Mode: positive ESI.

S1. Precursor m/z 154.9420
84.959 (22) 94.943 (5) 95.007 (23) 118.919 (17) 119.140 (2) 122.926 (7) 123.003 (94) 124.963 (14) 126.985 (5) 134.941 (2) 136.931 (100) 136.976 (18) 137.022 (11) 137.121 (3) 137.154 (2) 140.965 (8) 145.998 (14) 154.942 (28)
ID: Precursor loses H2O to 136.931, 2 H2O to 118.919. No confident formula. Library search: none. Eluted at 1258 s.

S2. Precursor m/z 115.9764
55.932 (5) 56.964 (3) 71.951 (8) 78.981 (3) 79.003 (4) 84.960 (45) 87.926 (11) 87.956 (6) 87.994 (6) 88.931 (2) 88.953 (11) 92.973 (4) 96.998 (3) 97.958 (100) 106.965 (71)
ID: Likely inorganic or metal-containing ion. Confidence 0.80. Eluted at 1277 s.

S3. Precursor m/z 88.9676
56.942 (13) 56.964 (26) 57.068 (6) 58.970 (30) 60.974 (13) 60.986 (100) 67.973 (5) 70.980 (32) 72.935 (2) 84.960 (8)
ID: Likely inorganic or metal-containing ion. Confidence 0.80. Eluted at 1279 s.

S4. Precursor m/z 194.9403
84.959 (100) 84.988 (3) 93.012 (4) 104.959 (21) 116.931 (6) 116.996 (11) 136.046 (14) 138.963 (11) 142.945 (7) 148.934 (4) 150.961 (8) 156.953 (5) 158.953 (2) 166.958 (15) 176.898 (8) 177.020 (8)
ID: Likely inorganic or metal-containing ion. Confidence 0.80. Eluted at 1334 s.

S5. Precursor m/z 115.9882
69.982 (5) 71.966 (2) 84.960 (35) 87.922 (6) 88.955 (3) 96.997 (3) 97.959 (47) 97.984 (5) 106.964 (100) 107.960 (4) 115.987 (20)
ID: Likely inorganic or metal-containing ion. Confidence 0.80. Eluted at 1340 s.

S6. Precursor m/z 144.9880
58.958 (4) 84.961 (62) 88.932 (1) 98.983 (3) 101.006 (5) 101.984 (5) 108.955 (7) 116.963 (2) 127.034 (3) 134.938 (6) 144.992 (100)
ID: Likely inorganic or metal-containing ion. This scan alone may not settle the call. Confidence 0.69. Eluted at 1350 s.

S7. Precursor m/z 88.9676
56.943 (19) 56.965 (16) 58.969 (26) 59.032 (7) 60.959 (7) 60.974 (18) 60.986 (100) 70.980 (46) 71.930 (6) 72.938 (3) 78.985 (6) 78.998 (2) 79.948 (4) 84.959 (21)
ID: Likely inorganic or metal-containing ion. Confidence 0.80. Eluted at 1401 s.

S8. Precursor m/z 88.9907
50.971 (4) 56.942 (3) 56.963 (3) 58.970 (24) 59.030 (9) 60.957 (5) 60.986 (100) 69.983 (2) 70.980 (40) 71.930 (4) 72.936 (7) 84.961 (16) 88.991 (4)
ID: Likely inorganic or metal-containing ion. Confidence 0.80. Eluted at 1466 s.

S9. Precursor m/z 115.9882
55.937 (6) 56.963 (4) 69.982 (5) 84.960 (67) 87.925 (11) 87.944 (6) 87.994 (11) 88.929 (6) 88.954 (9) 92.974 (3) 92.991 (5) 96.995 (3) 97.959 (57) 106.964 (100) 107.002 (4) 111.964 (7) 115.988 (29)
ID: Likely inorganic or metal-containing ion. Confidence 0.80. Eluted at 1491 s.

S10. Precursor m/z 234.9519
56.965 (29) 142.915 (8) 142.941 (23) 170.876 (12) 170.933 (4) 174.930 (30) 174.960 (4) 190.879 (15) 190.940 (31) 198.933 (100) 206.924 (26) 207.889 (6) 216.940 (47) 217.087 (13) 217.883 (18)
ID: Precursor loses H2O to 216.940, C2H4O2 to 174.930. No confident formula. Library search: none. Eluted at 1495 s.

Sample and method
Species: Mus musculus
Acquired on: 6545 Q-TOF LC/MS
Sample: health: ARDS model; treatment: LPS ARDS plus IL4 engineered EVs; latitude and longitude as deposited: 40.00 N, 83.02 W; material: bronchoalveolar lavage fluid; extract: chloroform-methanol-water (1:3:1)
Data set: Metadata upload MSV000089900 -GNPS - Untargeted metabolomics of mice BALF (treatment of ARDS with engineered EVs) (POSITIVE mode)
